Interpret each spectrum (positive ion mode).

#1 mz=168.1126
(59.0609 0.51)[C2H7N2+ (loss of C6H7NO)] (68.0498 0.15)[C4H6N+ (loss of C4H8N2O)] (69.0451 0.19)[C3H5N2+ (loss of C5H9NO)] (83.0605 0.15)[C4H7N2+ (loss of C4H7NO)] (84.0558 0.17)[C3H6N3+ (loss of C5H8O)] (84.0810 0.24)[C5H10N+ (loss of C3H4N2O)] (86.0602 0.40)[C4H8NO+ (loss of C4H6N2)] (97.0761 0.19)[C5H9N2+ (loss of C3H5NO)] (102.9484 0.14) (108.0807 0.23)[C7H10N+ (loss of CH4N2O)] (109.0761 1.00)[C6H9N2+ (loss of C2H5NO)] (110.0599 0.21)[C6H8NO+ (loss of C2H6N2)] (110.0964 0.29)[C7H12N+ (loss of CH2N2O)] (121.9663 0.16) (123.9644 0.15) (124.0870 0.66)[C6H10N3+ (loss of C2H4O)] (125.0821 0.62) (125.0904 0.32) (125.1072 0.46)[C7H13N2+ (loss of HNCO)] (125.9643 0.25) (126.0772 0.23) (126.0854 0.16) (126.1025 0.51)[C6H12N3+ (loss of C2H2O)] (127.0865 0.29)[C6H11N2O+ (loss of C2H3N)] (127.1229 0.41) (143.9661 0.28) (150.0662 0.14) (168.1131 0.66)[precursor]
Result: Ion C8H14N3O+, likely [M+H]+ of C8H13N3O; structure open. RT = 462 s

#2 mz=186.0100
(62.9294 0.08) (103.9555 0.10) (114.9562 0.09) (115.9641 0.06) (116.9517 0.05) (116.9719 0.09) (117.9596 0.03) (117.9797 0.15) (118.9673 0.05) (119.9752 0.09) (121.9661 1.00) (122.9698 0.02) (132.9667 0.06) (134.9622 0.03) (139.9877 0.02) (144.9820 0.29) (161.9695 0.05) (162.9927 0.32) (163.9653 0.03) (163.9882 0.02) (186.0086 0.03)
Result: Reads as inorganic or metal-containing ion. RT = 463 s

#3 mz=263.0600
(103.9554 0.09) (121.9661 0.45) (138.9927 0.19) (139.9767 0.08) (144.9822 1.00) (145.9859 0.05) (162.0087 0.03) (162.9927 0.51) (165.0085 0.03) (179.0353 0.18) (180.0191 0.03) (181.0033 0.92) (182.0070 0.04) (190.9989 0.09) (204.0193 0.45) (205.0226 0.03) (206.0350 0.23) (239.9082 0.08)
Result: Reads as iron adduct ion (FeC12H17NO2+). RT = 463 s

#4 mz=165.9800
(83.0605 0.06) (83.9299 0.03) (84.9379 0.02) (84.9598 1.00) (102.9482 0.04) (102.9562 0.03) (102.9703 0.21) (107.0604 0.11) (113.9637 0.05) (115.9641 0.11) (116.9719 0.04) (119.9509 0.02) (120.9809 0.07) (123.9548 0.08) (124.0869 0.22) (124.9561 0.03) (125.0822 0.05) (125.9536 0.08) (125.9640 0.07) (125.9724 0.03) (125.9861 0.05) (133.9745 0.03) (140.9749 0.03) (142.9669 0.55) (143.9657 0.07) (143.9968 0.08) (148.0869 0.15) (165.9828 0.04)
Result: Reads as inorganic or metal-containing ion. RT = 464 s

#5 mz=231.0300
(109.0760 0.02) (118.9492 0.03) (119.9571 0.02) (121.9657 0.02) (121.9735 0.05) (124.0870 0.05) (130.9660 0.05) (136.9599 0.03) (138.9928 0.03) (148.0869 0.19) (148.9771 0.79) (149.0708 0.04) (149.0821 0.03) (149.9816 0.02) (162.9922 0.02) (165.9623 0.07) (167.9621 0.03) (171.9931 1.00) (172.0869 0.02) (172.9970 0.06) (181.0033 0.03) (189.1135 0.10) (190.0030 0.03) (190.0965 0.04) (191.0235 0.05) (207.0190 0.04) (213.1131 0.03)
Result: Reads as iron adduct ion (FeC6H13N3O3+). RT = 463 s

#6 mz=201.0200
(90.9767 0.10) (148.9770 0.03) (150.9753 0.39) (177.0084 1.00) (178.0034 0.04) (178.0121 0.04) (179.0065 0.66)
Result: Reads as iron adduct ion (FeC7H13O3+). RT = 461 s

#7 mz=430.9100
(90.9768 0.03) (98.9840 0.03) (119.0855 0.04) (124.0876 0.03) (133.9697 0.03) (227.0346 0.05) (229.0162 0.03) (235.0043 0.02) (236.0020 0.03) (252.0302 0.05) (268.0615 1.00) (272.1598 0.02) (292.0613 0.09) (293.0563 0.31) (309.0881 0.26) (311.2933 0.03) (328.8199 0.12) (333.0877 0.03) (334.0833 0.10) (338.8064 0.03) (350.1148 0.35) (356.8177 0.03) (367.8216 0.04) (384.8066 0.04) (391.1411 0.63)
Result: Reads as inorganic or metal-containing ion. A better scan would help confirm this. RT = 464 s

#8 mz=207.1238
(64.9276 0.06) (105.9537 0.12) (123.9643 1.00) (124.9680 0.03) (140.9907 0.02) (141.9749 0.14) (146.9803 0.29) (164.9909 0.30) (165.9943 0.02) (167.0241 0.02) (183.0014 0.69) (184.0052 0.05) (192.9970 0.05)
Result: Best ion formula, uncertain: C10H15N4O+. A better scan would help confirm this. Some main peaks are unassigned, so the spectrum may be mixed. RT = 462 s

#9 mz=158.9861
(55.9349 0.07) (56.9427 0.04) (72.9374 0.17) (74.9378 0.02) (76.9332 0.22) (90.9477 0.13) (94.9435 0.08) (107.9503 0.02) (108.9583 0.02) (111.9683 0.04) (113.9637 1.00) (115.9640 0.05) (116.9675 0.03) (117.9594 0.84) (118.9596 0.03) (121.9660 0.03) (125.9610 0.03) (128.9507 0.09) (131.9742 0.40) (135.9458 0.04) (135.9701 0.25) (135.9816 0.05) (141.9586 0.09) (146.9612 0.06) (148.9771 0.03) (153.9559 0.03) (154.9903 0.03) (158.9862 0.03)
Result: Reads as inorganic or metal-containing ion. RT = 465 s

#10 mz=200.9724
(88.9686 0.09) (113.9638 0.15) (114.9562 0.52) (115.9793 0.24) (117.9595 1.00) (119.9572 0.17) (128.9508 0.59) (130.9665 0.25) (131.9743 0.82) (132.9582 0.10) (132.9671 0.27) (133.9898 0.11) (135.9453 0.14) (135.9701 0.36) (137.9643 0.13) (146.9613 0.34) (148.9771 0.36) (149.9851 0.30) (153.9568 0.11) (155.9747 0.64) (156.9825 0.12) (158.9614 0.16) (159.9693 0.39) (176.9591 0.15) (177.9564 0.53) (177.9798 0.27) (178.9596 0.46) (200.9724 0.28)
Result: Reads as inorganic or metal-containing ion. RT = 464 s

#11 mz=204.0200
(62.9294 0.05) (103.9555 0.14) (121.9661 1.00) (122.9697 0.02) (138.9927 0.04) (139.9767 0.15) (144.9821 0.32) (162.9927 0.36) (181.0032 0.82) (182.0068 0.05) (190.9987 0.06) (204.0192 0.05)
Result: Reads as metal adduct ion. RT = 462 s

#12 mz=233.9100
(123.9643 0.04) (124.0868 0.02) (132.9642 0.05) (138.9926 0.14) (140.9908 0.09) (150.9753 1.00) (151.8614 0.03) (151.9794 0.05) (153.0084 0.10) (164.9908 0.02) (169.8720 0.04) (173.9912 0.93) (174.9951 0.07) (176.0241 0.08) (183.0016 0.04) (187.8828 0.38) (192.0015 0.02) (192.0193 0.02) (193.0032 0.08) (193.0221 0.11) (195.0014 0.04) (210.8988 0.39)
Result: Reads as inorganic or metal-containing ion. A better scan would help confirm this. RT = 462 s

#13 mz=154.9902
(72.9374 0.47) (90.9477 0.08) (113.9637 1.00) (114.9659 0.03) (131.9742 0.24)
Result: Reads as inorganic or metal-containing ion. RT = 465 s

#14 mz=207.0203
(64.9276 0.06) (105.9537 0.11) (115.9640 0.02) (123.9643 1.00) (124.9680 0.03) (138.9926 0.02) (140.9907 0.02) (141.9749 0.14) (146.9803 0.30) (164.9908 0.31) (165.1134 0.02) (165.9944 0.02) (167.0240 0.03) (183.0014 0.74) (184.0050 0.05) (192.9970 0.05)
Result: Reads as inorganic or metal-containing ion. A better scan would help confirm this. RT = 462 s

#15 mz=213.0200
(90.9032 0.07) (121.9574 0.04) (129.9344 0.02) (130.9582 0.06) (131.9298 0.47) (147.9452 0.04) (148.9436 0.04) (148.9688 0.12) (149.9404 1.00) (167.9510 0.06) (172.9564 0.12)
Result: Reads as inorganic or metal-containing ion. RT = 464 s

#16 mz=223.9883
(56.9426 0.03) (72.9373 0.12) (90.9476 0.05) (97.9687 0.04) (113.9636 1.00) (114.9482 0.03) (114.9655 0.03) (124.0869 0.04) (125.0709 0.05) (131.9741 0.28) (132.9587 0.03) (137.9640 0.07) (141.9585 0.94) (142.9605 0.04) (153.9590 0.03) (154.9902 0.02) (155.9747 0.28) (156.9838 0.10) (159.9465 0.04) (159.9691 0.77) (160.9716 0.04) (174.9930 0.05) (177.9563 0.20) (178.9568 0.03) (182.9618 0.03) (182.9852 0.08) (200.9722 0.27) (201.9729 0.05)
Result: Reads as inorganic or metal-containing ion. RT = 464 s

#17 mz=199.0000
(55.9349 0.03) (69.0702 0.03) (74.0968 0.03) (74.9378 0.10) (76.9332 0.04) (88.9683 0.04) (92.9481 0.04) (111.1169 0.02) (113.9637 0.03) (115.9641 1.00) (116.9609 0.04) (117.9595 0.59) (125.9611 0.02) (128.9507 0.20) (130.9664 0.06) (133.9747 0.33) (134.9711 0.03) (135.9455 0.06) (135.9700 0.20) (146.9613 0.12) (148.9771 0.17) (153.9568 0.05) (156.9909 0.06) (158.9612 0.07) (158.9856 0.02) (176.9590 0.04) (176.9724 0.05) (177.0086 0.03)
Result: Reads as inorganic or metal-containing ion. RT = 463 s

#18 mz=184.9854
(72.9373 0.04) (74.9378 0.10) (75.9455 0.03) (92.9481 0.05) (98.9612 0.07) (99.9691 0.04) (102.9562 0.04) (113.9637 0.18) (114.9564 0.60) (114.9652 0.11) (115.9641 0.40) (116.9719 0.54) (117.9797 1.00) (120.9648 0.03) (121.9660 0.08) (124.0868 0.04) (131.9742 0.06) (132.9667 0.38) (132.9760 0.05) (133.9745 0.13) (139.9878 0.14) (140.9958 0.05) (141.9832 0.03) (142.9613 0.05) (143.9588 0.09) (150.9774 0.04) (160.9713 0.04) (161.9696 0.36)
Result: Reads as inorganic or metal-containing ion. RT = 464 s

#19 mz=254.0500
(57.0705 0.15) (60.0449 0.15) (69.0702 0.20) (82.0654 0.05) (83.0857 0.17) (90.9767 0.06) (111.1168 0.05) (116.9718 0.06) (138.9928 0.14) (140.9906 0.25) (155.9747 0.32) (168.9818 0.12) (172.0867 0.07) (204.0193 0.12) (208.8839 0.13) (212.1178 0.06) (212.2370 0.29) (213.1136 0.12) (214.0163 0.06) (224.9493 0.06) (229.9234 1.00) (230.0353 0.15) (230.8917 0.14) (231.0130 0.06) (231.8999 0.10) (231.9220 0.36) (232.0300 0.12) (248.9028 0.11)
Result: Reads as inorganic or metal-containing ion. A better scan would help confirm this. RT = 463 s

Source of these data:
Source: Rattus norvegicus
Instrument: Q Exactive
Material: feces
Title: ONR RatStudy
Repository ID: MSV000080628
